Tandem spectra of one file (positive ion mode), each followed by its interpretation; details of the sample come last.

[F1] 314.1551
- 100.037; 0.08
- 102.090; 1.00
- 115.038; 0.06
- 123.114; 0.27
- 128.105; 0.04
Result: Ion formula probably C13H25NNaO6+. Another ion of the same compound would help confirm this. Estimated probability 0.86. Retention time: 5.1 min. Collision energy 23.

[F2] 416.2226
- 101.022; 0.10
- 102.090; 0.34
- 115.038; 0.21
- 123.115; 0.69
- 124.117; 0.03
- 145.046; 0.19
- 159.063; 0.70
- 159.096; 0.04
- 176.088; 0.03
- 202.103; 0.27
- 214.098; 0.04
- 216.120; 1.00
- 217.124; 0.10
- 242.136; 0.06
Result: Fragments with one fitting formula: 115.038 C5H7O3+, 101.022 C4H5O3+. Retention time: 5.2 min. Collision energy 31.

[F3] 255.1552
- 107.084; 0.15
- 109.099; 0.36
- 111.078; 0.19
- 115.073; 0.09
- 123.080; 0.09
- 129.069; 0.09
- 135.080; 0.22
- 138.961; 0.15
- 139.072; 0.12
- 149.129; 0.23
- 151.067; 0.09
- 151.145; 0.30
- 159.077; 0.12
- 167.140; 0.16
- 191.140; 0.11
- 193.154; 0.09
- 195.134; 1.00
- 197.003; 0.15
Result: Neutral losses: C2H4O2 to 195.134, CH2O2 + H2O to 191.140, C6H10O4 to 109.099. Retention time: 5.2 min. Collision energy 18.

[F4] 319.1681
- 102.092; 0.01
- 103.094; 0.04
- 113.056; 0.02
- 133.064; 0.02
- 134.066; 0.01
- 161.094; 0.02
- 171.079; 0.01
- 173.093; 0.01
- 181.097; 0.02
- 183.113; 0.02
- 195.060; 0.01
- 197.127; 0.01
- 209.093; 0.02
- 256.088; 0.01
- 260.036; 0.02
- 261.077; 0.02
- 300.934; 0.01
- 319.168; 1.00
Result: Not annotated. Retention time: 5.3 min. Collision energy 23.

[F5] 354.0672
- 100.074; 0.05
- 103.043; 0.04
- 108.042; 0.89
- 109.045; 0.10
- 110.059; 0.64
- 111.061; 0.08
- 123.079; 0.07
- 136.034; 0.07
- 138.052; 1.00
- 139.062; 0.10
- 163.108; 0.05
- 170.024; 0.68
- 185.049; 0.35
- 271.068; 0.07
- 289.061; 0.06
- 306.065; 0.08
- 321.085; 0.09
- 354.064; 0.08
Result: Ion formula C15H14F2N3O3S+; adduct and structure open. Retention time: 5.3 min. Collision energy 26.

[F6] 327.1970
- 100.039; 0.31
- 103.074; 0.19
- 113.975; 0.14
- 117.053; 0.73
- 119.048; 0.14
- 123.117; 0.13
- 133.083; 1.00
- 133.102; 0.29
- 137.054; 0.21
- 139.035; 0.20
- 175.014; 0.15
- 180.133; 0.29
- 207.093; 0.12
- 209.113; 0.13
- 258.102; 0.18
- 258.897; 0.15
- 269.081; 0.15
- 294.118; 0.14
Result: Ion formula probably C14H31O8+. A better scan would help confirm this. Much of the strong signal is not assigned to this ion. Retention time: 5.4 min. Collision energy 24.

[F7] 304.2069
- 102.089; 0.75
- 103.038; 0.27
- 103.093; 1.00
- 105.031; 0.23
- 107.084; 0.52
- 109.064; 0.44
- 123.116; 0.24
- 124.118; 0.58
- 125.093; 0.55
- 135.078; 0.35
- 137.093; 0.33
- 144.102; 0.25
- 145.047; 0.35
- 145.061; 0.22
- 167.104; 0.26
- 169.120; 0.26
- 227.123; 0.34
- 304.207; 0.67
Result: Fragments with one fitting formula: 144.102 C7H14NO2+, 123.116 C9H15+, 107.084 C8H11+, 103.038 C4H7O3+. Retention time: 5.5 min. Collision energy 22.

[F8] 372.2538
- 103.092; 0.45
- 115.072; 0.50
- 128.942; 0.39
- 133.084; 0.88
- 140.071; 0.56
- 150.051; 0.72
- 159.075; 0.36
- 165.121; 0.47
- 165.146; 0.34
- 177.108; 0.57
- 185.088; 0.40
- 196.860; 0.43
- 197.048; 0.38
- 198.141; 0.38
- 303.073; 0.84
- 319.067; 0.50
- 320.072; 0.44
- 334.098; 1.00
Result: Fragments with one fitting formula: 159.075 C6H11N2O3+. Retention time: 5.5 min. Collision energy 27.

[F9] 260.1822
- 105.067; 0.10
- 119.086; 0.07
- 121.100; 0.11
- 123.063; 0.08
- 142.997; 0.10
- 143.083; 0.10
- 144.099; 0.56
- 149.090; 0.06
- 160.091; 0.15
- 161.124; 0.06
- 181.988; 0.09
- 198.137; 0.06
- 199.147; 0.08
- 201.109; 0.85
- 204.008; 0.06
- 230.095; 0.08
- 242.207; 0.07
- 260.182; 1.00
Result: Neutral losses: C3H9N to 201.109. Ion formula probably C13H26NO4+. A better scan would help confirm this. Much of the strong signal is not assigned to this ion. Retention time: 5.5 min. Collision energy 18.

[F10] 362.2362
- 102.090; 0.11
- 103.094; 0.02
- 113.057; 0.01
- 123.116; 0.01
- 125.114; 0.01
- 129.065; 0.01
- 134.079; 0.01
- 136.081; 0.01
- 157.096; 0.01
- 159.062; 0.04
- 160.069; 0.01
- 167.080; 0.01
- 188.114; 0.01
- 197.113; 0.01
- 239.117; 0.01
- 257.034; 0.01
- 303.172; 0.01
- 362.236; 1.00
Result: Ion formula probably C14H36NO9+. Another ion of the same compound would help confirm this. Estimated probability 0.58. Retention time: 5.7 min. Collision energy 27.

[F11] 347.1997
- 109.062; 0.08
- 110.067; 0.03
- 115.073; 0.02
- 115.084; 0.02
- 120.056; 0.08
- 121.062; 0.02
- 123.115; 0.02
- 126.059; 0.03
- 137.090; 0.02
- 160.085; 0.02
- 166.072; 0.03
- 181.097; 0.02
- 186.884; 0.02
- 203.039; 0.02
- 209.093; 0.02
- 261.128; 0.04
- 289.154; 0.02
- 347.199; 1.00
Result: Fragments with one fitting formula: 160.085 C9H10N3+, 123.115 C9H15+. Retention time: 5.7 min. Collision energy 25.

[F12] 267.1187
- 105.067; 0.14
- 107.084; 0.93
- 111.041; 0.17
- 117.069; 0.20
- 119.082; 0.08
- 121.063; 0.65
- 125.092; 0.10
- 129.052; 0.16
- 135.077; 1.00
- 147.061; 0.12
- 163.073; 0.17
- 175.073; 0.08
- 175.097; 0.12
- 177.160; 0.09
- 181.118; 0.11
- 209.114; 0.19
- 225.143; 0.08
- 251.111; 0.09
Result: Neutral losses: C3H2O3 to 181.118, C5H8O4 to 135.077, C6H10O5 to 105.067. Fragments with one fitting formula: 117.069 C9H9+. Retention time: 5.9 min. Collision energy 19.

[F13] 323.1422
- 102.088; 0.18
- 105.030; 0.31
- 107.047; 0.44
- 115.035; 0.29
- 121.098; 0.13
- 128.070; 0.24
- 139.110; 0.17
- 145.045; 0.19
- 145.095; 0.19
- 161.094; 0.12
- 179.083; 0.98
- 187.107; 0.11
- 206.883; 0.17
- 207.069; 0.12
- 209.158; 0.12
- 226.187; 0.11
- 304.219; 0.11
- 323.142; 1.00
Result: Ion formula probably C15H24NaO6+. Another ion of the same compound would help confirm this. Estimated probability 0.62. Retention time: 6.0 min. Collision energy 23.

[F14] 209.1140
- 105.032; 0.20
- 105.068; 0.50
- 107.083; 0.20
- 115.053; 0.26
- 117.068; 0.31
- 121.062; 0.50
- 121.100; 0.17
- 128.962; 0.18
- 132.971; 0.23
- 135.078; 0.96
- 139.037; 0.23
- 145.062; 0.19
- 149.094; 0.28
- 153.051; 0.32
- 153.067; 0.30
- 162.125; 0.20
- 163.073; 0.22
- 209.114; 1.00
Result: Neutral losses: C2H6O to 163.073, C4H8 to 153.051. Fragments with one fitting formula: 121.100 C9H13+, 117.068 C9H9+. Retention time: 6.0 min. Collision energy 14.

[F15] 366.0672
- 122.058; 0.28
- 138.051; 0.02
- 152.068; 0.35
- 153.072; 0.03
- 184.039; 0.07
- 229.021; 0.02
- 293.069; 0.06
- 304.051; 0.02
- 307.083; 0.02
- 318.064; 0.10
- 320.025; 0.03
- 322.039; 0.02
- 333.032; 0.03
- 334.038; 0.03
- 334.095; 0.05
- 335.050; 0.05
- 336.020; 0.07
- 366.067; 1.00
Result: Neutral losses: CH4S to 318.064. Ion formula probably C16H14F2N3O3S+. Another ion of the same compound would help confirm this. Retention time: 6.0 min. Collision energy 27.

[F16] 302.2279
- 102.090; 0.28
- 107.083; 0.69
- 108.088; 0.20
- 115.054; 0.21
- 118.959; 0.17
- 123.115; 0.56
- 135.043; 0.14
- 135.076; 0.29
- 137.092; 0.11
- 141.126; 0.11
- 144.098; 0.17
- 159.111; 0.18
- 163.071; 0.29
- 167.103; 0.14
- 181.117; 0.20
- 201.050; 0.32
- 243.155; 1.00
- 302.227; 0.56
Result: Neutral losses: C3H9N to 243.155. Retention time: 6.0 min. Collision energy 22.

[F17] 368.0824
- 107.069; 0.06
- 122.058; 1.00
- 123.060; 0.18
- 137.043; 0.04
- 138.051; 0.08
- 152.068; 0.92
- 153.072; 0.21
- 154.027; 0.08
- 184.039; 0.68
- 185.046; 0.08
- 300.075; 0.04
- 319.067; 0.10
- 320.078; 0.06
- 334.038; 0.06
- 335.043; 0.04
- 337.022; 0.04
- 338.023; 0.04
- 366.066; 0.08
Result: Fragments with one fitting formula: 107.069 C4H11O3+. Retention time: 6.1 min. Collision energy 27.

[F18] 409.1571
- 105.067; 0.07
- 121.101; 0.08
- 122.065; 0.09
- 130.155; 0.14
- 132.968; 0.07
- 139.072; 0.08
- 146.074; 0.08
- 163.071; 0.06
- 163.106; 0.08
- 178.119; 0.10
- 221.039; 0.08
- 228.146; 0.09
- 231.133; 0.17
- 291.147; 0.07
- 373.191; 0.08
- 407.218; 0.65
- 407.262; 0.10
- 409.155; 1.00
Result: Fragments with one fitting formula: 163.106 C6H15N2O3+, 121.101 C9H13+. Retention time: 6.1 min. Collision energy 30.

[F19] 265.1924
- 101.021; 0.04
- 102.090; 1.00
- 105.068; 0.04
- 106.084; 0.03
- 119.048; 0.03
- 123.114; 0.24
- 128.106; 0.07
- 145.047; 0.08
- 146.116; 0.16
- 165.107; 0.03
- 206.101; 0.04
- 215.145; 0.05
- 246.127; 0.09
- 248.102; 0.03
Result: Reads as multiply charged ion. Another ion of the same compound would help confirm this. Estimated probability 0.90. Retention time: 6.1 min. Collision energy 19.

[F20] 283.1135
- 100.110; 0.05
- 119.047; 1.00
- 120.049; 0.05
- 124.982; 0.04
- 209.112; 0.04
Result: Tentative formulas, best first: C12H20NaO6+ 0.16. Retention time: 6.3 min. Collision energy 20.

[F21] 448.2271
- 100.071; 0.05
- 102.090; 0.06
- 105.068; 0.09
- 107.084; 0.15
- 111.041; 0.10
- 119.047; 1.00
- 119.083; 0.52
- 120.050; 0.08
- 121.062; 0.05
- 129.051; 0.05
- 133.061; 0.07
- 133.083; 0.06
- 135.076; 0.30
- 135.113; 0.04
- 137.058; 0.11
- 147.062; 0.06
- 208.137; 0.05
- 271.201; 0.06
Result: Fragments with one fitting formula: 107.084 C8H11+, 105.068 C8H9+. Retention time: 6.3 min. Collision energy 33.

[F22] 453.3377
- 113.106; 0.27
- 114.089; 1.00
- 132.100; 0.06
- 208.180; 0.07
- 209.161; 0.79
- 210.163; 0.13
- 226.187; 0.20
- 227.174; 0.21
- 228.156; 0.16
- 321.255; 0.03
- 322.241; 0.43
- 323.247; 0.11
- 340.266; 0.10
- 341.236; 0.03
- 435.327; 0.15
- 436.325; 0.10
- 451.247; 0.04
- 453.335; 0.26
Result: Neutral losses: H2O to 435.327. Fragments with one fitting formula: 113.106 C6H13N2+. Retention time: 6.3 min. Collision energy 33.8.

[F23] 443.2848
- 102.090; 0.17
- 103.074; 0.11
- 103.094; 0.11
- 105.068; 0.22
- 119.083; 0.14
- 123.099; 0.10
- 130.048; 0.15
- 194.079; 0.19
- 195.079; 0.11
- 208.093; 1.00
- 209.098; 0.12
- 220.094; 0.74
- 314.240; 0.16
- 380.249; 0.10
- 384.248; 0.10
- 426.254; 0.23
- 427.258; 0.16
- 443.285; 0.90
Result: Fragments with one fitting formula: 130.048 C5H8NO3+, 105.068 C8H9+. Retention time: 6.3 min. Collision energy 33.

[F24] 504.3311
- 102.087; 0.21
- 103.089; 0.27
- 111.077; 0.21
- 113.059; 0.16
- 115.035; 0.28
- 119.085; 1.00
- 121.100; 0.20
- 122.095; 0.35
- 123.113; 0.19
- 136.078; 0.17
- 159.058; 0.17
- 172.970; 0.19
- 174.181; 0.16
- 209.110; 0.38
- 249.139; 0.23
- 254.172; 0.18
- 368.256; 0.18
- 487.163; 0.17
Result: Fragments with one fitting formula: 122.095 C8H12N+, 121.100 C9H13+, 119.085 C9H11+, 113.059 C6H9O2+. Retention time: 6.5 min. Collision energy 38.

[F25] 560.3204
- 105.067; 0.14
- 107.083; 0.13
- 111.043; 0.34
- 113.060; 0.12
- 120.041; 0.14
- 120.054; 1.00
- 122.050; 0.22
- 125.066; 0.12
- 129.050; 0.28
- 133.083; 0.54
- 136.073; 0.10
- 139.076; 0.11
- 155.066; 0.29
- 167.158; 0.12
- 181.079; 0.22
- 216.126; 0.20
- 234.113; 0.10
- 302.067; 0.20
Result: Fragments with one fitting formula: 120.054 C6H6N3+, 111.043 C6H7O2+. Retention time: 6.5 min. Collision energy 42.

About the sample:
Organism or sample type: Homo sapiens
Mass spectrometer: Agilent 6550 QTOF
Run details: method: RPLC positive mode; material: follicular fluid; fertility status: Control; sample source: Follicular fluid
Dataset: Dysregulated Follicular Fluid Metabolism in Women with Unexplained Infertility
